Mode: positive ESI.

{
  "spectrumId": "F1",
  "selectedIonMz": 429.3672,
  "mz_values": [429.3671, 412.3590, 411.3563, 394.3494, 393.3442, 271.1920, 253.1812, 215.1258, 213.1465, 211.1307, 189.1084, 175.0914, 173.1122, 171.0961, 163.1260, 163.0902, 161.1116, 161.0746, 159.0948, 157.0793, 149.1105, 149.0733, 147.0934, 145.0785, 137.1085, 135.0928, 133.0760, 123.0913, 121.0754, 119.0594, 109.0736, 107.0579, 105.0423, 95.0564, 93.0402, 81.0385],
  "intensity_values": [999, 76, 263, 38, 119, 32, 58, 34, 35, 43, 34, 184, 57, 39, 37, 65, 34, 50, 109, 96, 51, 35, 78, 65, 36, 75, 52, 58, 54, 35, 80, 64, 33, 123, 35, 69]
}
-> Precursor loses H2O to 411.3563, 2 H2O to 393.3442. Small ions: 133.0760 C8H9N2+, 123.0913 C7H11N2+. RT = 7.0 min

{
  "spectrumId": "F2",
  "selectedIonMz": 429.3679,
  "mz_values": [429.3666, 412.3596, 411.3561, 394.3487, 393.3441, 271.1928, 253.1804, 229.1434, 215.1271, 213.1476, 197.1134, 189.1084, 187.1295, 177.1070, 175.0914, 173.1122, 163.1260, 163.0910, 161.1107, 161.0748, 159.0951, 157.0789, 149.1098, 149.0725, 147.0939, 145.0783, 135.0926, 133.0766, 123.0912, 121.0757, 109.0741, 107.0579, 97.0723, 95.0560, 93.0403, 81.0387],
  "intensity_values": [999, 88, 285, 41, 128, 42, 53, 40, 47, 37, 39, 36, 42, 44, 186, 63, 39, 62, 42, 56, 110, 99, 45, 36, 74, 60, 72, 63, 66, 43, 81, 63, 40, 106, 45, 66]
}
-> Precursor loses H2O to 411.3561. Small ions: 123.0912 C7H11N2+, 121.0757 C7H9N2+. RT = 7.0 min

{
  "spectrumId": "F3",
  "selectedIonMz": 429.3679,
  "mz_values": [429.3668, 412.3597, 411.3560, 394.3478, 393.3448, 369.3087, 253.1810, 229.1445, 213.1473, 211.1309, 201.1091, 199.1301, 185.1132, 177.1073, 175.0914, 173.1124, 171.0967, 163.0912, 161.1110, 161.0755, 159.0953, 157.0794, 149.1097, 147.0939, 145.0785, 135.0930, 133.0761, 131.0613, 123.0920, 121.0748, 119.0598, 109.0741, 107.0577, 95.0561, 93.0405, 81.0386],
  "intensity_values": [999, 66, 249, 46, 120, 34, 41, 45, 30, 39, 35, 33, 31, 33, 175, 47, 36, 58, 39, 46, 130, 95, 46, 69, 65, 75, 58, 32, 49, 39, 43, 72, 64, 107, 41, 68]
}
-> Precursor loses H2O to 411.3560, 2 H2O to 393.3448. Small ions: 133.0761 C8H9N2+, 123.0920 C7H11N2+. RT = 7.0 min

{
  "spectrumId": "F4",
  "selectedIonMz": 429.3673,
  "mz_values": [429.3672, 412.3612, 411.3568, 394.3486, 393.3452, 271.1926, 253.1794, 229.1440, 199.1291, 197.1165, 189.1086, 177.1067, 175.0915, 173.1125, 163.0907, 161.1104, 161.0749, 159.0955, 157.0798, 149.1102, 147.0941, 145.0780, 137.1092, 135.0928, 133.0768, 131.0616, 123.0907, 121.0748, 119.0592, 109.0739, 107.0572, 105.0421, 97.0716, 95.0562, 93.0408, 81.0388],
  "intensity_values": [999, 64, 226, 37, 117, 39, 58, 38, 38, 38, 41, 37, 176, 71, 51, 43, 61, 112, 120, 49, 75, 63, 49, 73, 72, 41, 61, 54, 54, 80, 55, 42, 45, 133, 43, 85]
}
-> Precursor loses H2O to 411.3568, 2 H2O to 393.3452. RT = 7.0 min

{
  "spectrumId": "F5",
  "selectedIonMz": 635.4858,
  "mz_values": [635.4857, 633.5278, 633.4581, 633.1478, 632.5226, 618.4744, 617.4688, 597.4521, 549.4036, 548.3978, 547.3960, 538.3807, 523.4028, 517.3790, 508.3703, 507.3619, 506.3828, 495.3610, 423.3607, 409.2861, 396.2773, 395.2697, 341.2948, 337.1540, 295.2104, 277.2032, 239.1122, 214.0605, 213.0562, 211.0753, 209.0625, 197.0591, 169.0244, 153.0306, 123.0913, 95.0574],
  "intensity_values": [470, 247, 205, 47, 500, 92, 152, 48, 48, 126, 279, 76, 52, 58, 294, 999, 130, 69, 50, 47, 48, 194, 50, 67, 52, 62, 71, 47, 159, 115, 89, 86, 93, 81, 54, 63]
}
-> Small ions: 169.0244 C6H5N2O4+, 123.0913 C7H11N2+. RT = 7.2 min

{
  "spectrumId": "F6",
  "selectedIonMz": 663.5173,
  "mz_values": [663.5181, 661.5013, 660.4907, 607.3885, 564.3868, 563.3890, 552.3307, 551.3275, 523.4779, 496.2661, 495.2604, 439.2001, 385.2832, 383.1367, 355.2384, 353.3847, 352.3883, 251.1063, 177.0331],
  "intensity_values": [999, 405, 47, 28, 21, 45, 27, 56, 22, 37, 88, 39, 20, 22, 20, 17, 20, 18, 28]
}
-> Ranked ion formulas (unconfirmed): C35H71N2O9+ 0.09. RT = 7.2 min

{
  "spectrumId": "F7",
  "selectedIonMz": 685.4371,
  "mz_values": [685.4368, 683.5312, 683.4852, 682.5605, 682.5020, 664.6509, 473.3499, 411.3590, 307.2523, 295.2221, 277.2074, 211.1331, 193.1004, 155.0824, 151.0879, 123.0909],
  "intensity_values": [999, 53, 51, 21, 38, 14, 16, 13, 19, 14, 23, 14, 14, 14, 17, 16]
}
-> The ion is C42H63NaO4P+. Another ion of the same compound would help confirm this. RT = 7.4 min

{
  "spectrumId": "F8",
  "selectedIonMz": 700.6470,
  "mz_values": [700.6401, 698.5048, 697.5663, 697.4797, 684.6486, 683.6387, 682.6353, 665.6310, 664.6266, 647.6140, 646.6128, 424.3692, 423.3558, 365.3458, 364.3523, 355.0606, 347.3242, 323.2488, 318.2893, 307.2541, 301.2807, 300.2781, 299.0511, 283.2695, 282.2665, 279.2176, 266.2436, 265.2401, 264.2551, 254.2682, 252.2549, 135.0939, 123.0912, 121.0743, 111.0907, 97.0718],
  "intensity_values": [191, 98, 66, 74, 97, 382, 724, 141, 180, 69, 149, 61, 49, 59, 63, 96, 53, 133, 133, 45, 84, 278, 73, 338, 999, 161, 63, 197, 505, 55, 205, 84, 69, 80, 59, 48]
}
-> Precursor loses H2O to 682.6353, 3 H2O to 646.6128. Best ion formula, uncertain: C42H86NO6+. A better scan would help confirm this. RT = 7.4 min

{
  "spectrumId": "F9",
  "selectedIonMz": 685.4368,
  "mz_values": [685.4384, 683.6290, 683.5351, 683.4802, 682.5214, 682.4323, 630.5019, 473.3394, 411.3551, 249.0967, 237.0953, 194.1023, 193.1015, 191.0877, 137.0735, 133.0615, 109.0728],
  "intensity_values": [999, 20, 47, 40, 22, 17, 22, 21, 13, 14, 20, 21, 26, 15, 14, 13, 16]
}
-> The ion is C42H63NaO4P+. Another ion of the same compound would help confirm this. RT = 7.4 min

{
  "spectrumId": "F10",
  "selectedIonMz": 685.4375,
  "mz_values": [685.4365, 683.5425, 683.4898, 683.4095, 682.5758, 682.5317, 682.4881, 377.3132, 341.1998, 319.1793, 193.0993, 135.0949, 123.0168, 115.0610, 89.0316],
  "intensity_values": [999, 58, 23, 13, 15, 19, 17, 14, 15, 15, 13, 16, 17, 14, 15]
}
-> The ion is C42H63NaO4P+. Another ion of the same compound would help confirm this. RT = 7.4 min

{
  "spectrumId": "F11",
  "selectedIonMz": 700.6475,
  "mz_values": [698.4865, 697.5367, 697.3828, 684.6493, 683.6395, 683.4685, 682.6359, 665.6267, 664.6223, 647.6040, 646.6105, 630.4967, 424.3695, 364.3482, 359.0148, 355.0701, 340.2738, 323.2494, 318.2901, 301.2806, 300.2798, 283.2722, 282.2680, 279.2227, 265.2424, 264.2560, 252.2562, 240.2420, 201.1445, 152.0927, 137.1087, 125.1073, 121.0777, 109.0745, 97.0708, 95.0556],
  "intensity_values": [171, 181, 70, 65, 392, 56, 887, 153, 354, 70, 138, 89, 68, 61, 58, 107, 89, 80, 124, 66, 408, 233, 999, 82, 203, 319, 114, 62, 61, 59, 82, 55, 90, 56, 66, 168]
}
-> Precursor loses H2O to 682.6359. Best ion formula, uncertain: C42H86NO6+. A better scan would help confirm this. RT = 7.4 min

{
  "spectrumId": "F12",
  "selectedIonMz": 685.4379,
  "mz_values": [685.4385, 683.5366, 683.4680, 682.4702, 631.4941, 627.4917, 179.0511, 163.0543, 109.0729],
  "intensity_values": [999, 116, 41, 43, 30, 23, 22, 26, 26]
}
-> Best ion formula, uncertain: C42H63NaO4P+. Another ion of the same compound would help confirm this. RT = 7.4 min

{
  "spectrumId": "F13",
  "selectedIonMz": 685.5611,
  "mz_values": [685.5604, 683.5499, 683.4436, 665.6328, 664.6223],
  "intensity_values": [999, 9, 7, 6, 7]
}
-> Likely inorganic or metal-containing ion. RT = 7.6 min

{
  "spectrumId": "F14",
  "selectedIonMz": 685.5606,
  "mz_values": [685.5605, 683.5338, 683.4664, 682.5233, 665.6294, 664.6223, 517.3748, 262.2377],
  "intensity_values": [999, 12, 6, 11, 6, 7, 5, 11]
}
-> Likely inorganic or metal-containing ion. RT = 7.7 min

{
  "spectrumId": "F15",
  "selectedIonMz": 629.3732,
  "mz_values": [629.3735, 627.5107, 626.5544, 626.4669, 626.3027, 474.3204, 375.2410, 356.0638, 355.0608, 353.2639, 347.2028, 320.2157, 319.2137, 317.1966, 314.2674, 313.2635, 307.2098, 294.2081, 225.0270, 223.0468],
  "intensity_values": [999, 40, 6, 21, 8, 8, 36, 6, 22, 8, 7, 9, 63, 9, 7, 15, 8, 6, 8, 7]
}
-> Best ion formula, uncertain: C38H55NaO4P+. Another ion of the same compound would help confirm this. RT = 7.8 min

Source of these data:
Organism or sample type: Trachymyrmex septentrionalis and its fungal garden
Instrument: impact HD
Extract: dichloromethane:methanol 2:1
Material: diseased trash pile
Latitude and longitude as deposited: 34.58 N, 78.45 W
Dataset: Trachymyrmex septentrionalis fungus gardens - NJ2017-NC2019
Tags: Trachymyrmex septentrionalis, Fungus garden, Fungus-growing ants
Accession: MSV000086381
